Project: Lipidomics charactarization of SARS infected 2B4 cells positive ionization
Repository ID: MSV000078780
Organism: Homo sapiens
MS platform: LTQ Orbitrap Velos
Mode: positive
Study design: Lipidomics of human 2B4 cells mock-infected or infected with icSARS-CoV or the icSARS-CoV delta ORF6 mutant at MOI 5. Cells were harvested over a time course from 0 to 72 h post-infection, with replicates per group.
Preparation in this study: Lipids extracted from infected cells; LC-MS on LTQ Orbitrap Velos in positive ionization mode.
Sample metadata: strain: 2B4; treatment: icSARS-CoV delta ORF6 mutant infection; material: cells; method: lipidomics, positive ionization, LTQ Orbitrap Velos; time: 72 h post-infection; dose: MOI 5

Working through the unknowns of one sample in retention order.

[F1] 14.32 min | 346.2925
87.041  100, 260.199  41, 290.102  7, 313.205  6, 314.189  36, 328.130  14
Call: Tentative composition C19H40NO4+. This scan alone may not settle the call. Some main peaks are unassigned, so the spectrum may be mixed.

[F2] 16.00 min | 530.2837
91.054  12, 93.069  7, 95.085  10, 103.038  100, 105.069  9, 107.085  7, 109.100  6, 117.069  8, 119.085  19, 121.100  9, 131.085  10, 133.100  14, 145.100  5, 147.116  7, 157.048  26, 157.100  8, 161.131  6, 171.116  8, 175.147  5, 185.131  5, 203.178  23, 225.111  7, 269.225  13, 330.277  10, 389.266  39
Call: Composition C26H45NO8P+; not identified further. Class: Glycerophospholipids. This scan alone may not settle the call. (p = 0.96).
Assigned peaks: 389.266: C24H37O4+ loss of C2H8NO4P; 330.277: C22H36NO+; 269.225: C20H29+; 225.111: C12H17O4+; 203.178: C15H23+; 185.131: C14H17+; 175.147: C13H19+; 171.116: C13H15+; 161.131: C12H17+; 157.100: C12H13+; 157.048: C7H9O4+; 147.116: C11H15+; 145.100: C11H13+; 133.100: C10H13+; 131.085: C10H11+; 121.100: C9H13+; 119.085: C9H11+; 117.069: C9H9+; 109.100: C8H13+; 107.085: C8H11+; 105.069: C8H9+; 103.038: C4H7O3+; 95.085: C7H11+; 93.069: C7H9+; 91.054: C7H7+

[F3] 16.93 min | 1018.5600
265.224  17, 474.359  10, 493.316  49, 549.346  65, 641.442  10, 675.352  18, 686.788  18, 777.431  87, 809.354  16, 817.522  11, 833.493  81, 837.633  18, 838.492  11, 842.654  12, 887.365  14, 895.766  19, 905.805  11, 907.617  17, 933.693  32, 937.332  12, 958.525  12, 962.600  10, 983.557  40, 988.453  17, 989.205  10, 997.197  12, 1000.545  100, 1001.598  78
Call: Losses from the precursor: H2O to 1000.545, C6H12O6 to 838.492.

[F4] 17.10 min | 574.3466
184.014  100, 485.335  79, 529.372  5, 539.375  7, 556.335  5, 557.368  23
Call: Formula candidates: C29H53NO8P+ 0.72. If right, neutral C29H52NO8P, [M+H]+. If C29H53NO8P+: fragments: 556.335 C29H51NO7P+, 485.335 C27H50O5P+, 184.014 C7H7NO3P+.

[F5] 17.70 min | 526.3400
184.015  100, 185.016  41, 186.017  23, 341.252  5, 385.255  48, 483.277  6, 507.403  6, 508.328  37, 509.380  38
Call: Losses from the precursor: H2O to 508.328.

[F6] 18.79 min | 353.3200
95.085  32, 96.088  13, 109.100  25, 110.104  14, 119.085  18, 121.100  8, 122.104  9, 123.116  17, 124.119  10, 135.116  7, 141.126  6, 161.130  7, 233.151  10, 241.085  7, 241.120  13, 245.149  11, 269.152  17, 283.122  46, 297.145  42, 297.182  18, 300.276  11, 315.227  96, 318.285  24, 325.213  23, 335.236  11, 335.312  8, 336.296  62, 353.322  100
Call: Losses from the precursor: NH3 to 336.296, H2O + NH3 to 318.285.

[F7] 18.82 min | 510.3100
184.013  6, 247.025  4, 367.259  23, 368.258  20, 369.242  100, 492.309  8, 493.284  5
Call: Formula candidates: C26H44N3O7+ 0.18.

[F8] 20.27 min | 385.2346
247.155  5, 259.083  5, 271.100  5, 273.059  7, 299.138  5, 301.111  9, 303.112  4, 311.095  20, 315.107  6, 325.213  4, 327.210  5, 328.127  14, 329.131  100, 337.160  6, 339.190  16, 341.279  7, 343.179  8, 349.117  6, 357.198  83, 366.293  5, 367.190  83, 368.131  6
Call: Tentative composition C24H33O4+. This scan alone may not settle the call. Some main peaks are unassigned, so the spectrum may be mixed.

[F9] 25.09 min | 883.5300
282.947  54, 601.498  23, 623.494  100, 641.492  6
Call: A weak lead: PI 38:6, C47H79O13P, [M+H]+. (p = 0.67).
Assigned peaks: 282.947: C6H4O11P+

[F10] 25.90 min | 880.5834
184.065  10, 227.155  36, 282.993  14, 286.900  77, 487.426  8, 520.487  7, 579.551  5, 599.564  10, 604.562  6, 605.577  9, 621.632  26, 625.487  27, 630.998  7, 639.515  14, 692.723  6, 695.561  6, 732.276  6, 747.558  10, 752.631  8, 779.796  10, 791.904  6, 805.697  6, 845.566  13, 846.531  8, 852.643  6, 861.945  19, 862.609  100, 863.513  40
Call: Tentative composition C45H87NO13P+. This scan alone may not settle the call. Some main peaks are unassigned, so the spectrum may be mixed.

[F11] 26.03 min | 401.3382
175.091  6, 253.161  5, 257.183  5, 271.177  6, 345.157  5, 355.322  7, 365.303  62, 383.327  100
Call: Likely formula C27H44O2 ([M+H]+, ion C27H45O2+). This scan alone may not settle the call. (p = 0.73).
Candidates for C27H44O2 [M+H]+, with the chance of each: CC(C)CCCC(C)C1CCC2C3=C(CCC21C)C1(C)CCC(O)CC1CC3=O (0.12); cholesta-5,7-dien-3beta,24S-diol, CC(C)C(O)CCC(C)C1CCC2C3=CC=C4CC(O)CCC4(C)C3CCC21C (0.07); cholesta-5,7-dien-3beta,4beta-diol, CC(C)CCCC(C)C1CCC2C3=CC=C4C(O)C(O)CCC4(C)C3CCC21C (0.06); CC(C)CCCC(C)C1CCC2=C3C(=O)CC4CC(O)CCC4(C)C3CCC21C (0.06); CC(C)CCCC(C)C1CCC2C3=C(C(=O)CC21C)C1(C)CCC(O)CC1CC3 (0.05); not listed (0.64)
Assigned peaks: 383.327: C27H43O+ loss of H2O

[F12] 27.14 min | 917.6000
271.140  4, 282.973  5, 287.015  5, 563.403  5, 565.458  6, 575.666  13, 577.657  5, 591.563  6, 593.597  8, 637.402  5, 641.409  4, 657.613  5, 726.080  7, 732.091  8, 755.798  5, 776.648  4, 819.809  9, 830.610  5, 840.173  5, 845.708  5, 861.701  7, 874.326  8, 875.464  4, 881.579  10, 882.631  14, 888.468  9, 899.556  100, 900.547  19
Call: A weak lead: PI 40:4, C49H87O13P, [M+H]+. The selected precursor is its M+2 isotope peak. (p = 0.62)

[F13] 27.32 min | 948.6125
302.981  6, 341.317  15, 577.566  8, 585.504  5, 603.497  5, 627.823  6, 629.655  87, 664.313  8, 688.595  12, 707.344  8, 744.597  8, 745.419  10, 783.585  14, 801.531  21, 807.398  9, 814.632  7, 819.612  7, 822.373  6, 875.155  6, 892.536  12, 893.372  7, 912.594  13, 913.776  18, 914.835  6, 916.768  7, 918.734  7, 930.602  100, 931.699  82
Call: Losses from the precursor: H2O to 930.602, 2 H2O to 912.594.

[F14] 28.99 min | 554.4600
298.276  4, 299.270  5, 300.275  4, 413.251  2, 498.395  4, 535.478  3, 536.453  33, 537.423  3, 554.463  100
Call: Losses from the precursor: H2O to 536.453, C4H8 to 498.395.

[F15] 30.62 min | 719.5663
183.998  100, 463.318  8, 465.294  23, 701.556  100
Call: Losses from the precursor: H2O to 701.556. Formula candidates: C39H80N2O7P+ 0.79. If right, neutral C39H79N2O7P, [M+H]+. If C39H80N2O7P+: fragment formulas: 701.556 C39H78N2O6P+, 465.294 C23H46O7P+, 463.318 C24H48O6P+, 183.998 C3H7NO6P+.

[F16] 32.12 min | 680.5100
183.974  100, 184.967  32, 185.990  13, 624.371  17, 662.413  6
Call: Likely inorganic or metal-containing ion. (p = 0.80)

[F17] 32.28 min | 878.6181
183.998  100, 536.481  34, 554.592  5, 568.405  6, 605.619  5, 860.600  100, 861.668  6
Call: Tentative composition C46H88NO14+. Another ion of the same compound would help confirm this. (p = 0.75).
Assigned peaks: 860.600: C46H86NO13+ loss of H2O; 605.619: C41H81O2+; 568.405: C28H58NO10+

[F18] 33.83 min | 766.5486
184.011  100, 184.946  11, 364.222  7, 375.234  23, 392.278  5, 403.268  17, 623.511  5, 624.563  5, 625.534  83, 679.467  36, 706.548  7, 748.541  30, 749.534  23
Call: Losses from the precursor: H2O to 748.541, C2H8NO4P to 625.534.

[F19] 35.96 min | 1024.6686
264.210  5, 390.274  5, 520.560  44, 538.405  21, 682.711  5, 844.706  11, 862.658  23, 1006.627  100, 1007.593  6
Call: Tentative composition C52H98NO18+. This scan alone may not settle the call. Some main peaks are unassigned, so the spectrum may be mixed.
